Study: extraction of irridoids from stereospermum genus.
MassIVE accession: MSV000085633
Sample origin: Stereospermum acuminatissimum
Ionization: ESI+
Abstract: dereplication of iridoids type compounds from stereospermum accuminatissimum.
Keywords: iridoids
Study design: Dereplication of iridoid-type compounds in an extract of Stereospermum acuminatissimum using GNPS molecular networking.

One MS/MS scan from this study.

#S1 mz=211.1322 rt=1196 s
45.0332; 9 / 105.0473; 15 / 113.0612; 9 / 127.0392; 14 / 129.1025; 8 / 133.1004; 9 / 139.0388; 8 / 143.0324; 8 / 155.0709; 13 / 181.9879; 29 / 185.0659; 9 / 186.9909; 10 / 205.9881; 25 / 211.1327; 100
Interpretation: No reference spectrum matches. No confident formula. Neutral losses: C4H8 to 155.0709. By mass alone: 155.0709 C8H11O3+, 139.0388 C7H7O3+, 127.0392 C6H7O3+, 45.0332 C2H5O+.
